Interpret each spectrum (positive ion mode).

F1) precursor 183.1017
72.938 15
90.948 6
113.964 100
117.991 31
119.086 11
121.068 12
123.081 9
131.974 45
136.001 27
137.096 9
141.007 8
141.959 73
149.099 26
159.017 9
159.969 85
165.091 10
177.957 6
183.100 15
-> Ion formula probably C10H15O3+. The call may need more than this one scan. Much of the strong signal is not assigned to this ion. The spectrum may be mixed. Elutes at 1.3 min. Energy setting: 20.

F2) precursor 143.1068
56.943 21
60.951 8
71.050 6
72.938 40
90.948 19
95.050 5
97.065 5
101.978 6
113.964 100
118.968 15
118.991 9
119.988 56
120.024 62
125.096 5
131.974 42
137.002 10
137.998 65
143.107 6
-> Ion formula probably C8H15O2+. Much of the strong signal is not assigned to this ion. The spectrum may be mixed. Elutes at 1.3 min. Energy setting: 20.

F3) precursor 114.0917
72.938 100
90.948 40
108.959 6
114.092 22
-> Ion formula probably C6H12NO+. Much of the strong signal is not assigned to this ion. The spectrum may be mixed. Elutes at 1.4 min. Energy setting: 20.

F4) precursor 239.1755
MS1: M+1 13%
89.060 1
123.117 3 (C9H15+)
133.086 1
166.086 2 (C9H12NO2+)
180.894 1
214.903 1
217.963 2
217.976 2
222.149 1 (C13H20NO2+)
232.914 1
239.175 100 (C13H23N2O2+ precursor)
-> Ion formula probably C13H23N2O2+. Confidence 0.86. Elutes at 1.4 min. Energy setting: 20.
Ranked candidates for C13H22N2O2 [M+H]+: 1-(2,2,6,6-tetramethylpiperidin-4-yl)pyrrolidine-2,5-dione, CC1(C)CC(N2C(=O)CCC2=O)CC(C)(C)N1 (0.11); none of these (0.89)

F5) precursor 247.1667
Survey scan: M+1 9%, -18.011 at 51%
124.087 100 (C6H10N3+)
223.939 25
240.910 5
241.950 12
247.166 16 (C12H19N6+ precursor)
-> Ion formula probably C12H19N6+. This scan alone may not settle the call. Confidence 0.87. Elutes at 1.4 min. Energy setting: 20.

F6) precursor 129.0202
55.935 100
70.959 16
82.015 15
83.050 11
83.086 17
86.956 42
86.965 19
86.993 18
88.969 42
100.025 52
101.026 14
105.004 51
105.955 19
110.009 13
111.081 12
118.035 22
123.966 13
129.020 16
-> No confident match or formula. The spectrum may be mixed. Elutes at 1.4 min. Energy setting: 20.

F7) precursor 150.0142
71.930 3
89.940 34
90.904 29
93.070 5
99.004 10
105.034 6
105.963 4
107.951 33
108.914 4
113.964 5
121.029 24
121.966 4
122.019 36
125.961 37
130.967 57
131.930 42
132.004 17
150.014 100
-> Likely inorganic or metal-containing ion. Confidence 0.80. The spectrum may be mixed. Elutes at 1.5 min. Energy setting: 20.

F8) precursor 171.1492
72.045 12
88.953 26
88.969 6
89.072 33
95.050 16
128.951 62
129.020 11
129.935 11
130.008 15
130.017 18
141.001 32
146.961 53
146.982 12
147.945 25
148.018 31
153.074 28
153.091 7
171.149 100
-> Ion formula probably C9H19N2O+. Much of the strong signal is not assigned to this ion. The spectrum may be mixed. Elutes at 1.5 min. Energy setting: 20.

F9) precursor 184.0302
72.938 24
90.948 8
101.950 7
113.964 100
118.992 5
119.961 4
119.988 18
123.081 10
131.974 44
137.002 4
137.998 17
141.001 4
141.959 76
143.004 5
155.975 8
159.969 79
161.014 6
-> Likely inorganic or metal-containing ion. Confidence 0.80. The spectrum may be mixed. Elutes at 1.5 min. Energy setting: 20.

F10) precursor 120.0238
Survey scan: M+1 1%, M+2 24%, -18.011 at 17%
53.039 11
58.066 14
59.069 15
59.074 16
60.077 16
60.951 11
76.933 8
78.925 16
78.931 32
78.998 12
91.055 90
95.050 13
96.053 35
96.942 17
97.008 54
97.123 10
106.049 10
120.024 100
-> Precursor loses C3H9N to 60.951. Elutes at 1.6 min. Energy setting: 20.

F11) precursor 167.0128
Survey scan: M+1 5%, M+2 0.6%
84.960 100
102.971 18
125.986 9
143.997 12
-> Likely inorganic or metal-containing ion. Confidence 0.80. Elutes at 1.7 min. Energy setting: 20.

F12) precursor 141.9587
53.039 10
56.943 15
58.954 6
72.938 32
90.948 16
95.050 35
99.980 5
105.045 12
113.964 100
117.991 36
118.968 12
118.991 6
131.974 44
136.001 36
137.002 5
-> Likely inorganic or metal-containing ion. Confidence 0.65. The spectrum may be mixed. Elutes at 1.7 min. Energy setting: 20.

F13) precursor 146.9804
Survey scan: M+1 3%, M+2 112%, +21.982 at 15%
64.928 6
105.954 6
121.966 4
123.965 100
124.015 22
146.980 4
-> Likely inorganic or metal-containing ion. This scan alone may not settle the call. Confidence 0.78. Elutes at 1.8 min. Energy setting: 20.

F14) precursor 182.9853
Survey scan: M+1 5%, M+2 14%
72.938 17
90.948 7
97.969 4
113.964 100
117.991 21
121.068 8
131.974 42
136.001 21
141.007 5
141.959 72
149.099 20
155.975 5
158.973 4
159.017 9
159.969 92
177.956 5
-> Likely inorganic or metal-containing ion. Confidence 0.80. Elutes at 1.8 min. Energy setting: 20.

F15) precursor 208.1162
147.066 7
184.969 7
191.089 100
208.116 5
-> Ranked ion formulas (unconfirmed): C12H18NS+ 0.41. Precursor loses NH3 to 191.089. The spectrum may be mixed. Elutes at 1.9 min. Energy setting: 20.

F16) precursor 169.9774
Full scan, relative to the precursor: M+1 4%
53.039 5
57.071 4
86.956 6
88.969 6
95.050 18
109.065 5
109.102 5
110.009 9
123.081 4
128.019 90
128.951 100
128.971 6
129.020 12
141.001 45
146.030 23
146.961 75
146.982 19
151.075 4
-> Reads as iron adduct ion (FeC4H6N2O2+). Confidence 0.85. Elutes at 2.0 min. Energy setting: 20.

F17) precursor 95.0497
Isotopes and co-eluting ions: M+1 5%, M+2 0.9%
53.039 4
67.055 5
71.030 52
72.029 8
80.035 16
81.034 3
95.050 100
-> Precursor loses CO to 67.055. Elutes at 2.0 min. Energy setting: 20.

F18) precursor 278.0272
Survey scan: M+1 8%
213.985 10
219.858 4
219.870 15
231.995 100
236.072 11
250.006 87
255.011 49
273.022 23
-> Likely metal adduct ion. Confidence 0.59. Elutes at 2.0 min. Energy setting: 20.

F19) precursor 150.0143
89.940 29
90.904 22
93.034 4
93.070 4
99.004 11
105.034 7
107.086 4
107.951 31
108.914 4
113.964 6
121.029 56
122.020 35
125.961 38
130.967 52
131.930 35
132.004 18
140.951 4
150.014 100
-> Likely inorganic or metal-containing ion. Confidence 0.80. The spectrum may be mixed. Elutes at 2.1 min. Energy setting: 20.

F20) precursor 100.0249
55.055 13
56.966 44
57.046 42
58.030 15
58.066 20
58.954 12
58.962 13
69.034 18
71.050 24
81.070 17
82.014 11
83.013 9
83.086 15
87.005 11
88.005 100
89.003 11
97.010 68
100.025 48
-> Unassigned. The spectrum may be mixed. Elutes at 2.1 min. Energy setting: 20.

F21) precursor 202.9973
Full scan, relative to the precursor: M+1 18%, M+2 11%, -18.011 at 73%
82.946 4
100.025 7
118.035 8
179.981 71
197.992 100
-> Reads as magnesium adduct ion (MgC4H7N2O4S+). Confidence 0.50. Elutes at 2.1 min. Energy setting: 20.

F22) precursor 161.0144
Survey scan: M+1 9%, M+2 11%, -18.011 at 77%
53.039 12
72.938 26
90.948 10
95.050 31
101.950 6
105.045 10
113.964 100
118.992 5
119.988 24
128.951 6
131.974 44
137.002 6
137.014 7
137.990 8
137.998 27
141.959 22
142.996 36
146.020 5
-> Reads as chromium adduct ion (CrC3H11NO3+). Confidence 0.82. Elutes at 2.1 min. Energy setting: 20.

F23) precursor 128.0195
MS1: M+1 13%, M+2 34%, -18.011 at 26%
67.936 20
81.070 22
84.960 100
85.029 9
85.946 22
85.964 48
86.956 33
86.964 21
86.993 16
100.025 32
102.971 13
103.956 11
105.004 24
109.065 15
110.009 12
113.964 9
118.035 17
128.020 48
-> Precursor loses H2O to 110.009, CO to 100.025. Elutes at 2.1 min. Energy setting: 20.

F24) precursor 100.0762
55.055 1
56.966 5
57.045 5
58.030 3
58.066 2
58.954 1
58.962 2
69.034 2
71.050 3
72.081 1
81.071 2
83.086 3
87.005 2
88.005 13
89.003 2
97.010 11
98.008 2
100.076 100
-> Not annotated. The spectrum may be mixed. Elutes at 2.1 min. Energy setting: 20.

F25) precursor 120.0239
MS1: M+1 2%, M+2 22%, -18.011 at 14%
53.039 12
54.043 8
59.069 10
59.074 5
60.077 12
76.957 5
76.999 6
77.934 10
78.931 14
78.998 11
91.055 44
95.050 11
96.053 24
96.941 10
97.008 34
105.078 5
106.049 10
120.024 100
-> Not annotated. Elutes at 2.1 min. Energy setting: 20.

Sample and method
MS platform: Thermo Q Exactive HF hybrid Orbitrap
Study design: Particulate metabolites were measured in surface seawater near the Hawaiian coast during a volcanic eruption. Stations differ in impact from lava-driven upwelling, with one station inside a phytoplankton bloom and another oligotrophic. The study asks how community metabolism differs between them.
Run type: pooled QC
This injection: material: Phytoplankton
Study: Kīlauea lava fuels phytoplankton bloom in the North Pacific Ocean - study of particulate metabolites
Repository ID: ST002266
